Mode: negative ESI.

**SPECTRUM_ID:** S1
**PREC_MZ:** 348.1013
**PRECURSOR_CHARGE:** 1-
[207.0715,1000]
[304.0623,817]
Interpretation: Ion formula probably C16H18N3O4S-. This scan alone may not settle the call. RT = 16.3 min Collision energy 35.

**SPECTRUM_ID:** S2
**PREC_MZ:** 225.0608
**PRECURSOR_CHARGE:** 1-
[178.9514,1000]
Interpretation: Ion formula probably C7H13O8-. This scan alone may not settle the call. Some main peaks are unassigned, so the spectrum may be mixed. RT = 16.2 min Collision energy 35.

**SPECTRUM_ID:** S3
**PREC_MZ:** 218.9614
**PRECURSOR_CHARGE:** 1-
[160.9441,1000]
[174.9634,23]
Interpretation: Ion formula probably C8H5Cl2O3-. This scan alone may not settle the call. Some main peaks are unassigned, so the spectrum may be mixed. RT = 16.1 min Collision energy 35.

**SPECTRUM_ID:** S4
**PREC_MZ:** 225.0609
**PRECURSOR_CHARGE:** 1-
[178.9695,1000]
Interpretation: Ion formula probably C7H13O8-. This scan alone may not settle the call. Some main peaks are unassigned, so the spectrum may be mixed. RT = 16.3 min Collision energy 35.

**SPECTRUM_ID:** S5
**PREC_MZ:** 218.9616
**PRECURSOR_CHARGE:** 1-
[160.9553,1000] C6H3Cl2O- (C2H2O2 lost)
[175.0246,26]
Interpretation: Composition C8H5Cl2O3-; not identified further. RT = 16.3 min Collision energy 35.

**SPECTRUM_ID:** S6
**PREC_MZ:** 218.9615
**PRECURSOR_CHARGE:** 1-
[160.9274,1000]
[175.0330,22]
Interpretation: Ion formula probably C8H5Cl2O3-. Some main peaks are unassigned, so the spectrum may be mixed. RT = 16.2 min Collision energy 35.

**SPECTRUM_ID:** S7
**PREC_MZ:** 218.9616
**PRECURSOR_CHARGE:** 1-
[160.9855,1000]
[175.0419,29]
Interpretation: Ion formula probably C8H5Cl2O3-. Some main peaks are unassigned, so the spectrum may be mixed. RT = 16.3 min Collision energy 35.

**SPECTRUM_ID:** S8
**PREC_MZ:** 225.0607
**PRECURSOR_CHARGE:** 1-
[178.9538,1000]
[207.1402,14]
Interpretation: Ion formula probably C7H13O8-. This scan alone may not settle the call. Some main peaks are unassigned, so the spectrum may be mixed. RT = 16.3 min Collision energy 35.

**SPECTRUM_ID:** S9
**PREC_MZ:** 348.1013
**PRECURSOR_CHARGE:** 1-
[207.0609,1000] C10H11N2OS-
[304.0584,848]
Interpretation: [M-H]- of C16H19N3O4S; a weak lead is Ampicillin, CC1(C)SC2C(NC(=O)C(N)c3ccccc3)C(=O)N2C1C(=O)O or something close to it. This scan alone may not settle the call. RT = 16.3 min Collision energy 35.
Candidates for C16H19N3O4S [M-H]-, with the chance of each: Ampicillin, CC1(C)SC2C(NC(=O)C(N)c3ccccc3)C(=O)N2C1C(=O)O (0.56) | CC1(C)SC2CN(NC(=O)Cc3ccccc3)C(=O)N2C1C(=O)O (0.06) | Penicillin T, CC1(C)SC2C(NC(=O)Cc3ccc(N)cc3)C(=O)N2C1C(=O)O (0.06) | cephradine, CC1=C(C(=O)O)N2C(=O)C(NC(=O)C(N)C3=CCC=CC3)C2SC1 (0.04) | not listed (0.28)

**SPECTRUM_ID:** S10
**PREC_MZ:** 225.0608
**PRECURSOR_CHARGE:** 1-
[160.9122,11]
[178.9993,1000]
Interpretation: Ion formula probably C7H13O8-. This scan alone may not settle the call. Some main peaks are unassigned, so the spectrum may be mixed. RT = 16.2 min Collision energy 35.

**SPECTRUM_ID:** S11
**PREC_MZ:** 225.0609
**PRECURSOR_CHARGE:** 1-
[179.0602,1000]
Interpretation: Ion formula probably C7H13O8-. This scan alone may not settle the call. Some main peaks are unassigned, so the spectrum may be mixed. RT = 16.3 min Collision energy 35.

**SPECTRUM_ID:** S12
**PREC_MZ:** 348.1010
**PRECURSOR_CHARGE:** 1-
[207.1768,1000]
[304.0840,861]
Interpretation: Ion formula probably C16H18N3O4S-. This scan alone may not settle the call. Some main peaks are unassigned, so the spectrum may be mixed. RT = 16.2 min Collision energy 35.

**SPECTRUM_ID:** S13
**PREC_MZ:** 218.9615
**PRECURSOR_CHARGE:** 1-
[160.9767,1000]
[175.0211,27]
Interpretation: Ion formula probably C8H5Cl2O3-. Some main peaks are unassigned, so the spectrum may be mixed. RT = 16.2 min Collision energy 35.

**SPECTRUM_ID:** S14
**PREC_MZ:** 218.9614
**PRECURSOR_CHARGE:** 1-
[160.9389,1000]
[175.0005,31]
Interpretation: Composition C8H5Cl2O3-; not identified further. This scan alone may not settle the call. Some main peaks are unassigned, so the spectrum may be mixed. RT = 16.3 min Collision energy 35.

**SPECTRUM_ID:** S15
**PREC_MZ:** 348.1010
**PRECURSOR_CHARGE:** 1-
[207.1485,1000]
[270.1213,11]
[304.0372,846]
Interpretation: Ion formula probably C16H18N3O4S-. This scan alone may not settle the call. Some main peaks are unassigned, so the spectrum may be mixed. RT = 16.2 min Collision energy 35.

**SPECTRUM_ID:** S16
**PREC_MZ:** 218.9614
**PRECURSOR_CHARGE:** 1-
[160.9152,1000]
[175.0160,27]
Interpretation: Composition C8H5Cl2O3-; not identified further. This scan alone may not settle the call. Some main peaks are unassigned, so the spectrum may be mixed. RT = 16.2 min Collision energy 35.

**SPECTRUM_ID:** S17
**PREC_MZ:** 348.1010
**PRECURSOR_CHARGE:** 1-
[207.0896,1000]
[304.0771,825] C14H14N3O3S- (C2H4O lost)
Interpretation: [M-H]- of C16H19N3O4S; a weak lead is Ampicillin, CC1(C)SC2C(NC(=O)C(N)c3ccccc3)C(=O)N2C1C(=O)O or something close to it. This scan alone may not settle the call. RT = 16.3 min Collision energy 35.
Candidates for C16H19N3O4S [M-H]-, with the chance of each: Ampicillin, CC1(C)SC2C(NC(=O)C(N)c3ccccc3)C(=O)N2C1C(=O)O (0.56) | CC1(C)SC2CN(NC(=O)Cc3ccccc3)C(=O)N2C1C(=O)O (0.06) | Penicillin T, CC1(C)SC2C(NC(=O)Cc3ccc(N)cc3)C(=O)N2C1C(=O)O (0.06) | cephradine, CC1=C(C(=O)O)N2C(=O)C(NC(=O)C(N)C3=CCC=CC3)C2SC1 (0.04) | not listed (0.28)

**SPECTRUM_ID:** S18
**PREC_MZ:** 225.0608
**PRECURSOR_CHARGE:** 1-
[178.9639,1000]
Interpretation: Ion formula probably C7H13O8-. This scan alone may not settle the call. Some main peaks are unassigned, so the spectrum may be mixed. RT = 16.2 min Collision energy 35.

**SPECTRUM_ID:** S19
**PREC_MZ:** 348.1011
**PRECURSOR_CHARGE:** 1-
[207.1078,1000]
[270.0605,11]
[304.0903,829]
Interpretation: Ion formula probably C16H18N3O4S-. This scan alone may not settle the call. RT = 16.2 min Collision energy 35.

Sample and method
Listed for the study as a whole: Jatropha curcas, blank sample
MS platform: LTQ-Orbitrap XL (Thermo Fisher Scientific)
Sample metadata: tissue: fruit; organism: Jatropha curcas; dev stage: stage 2
Data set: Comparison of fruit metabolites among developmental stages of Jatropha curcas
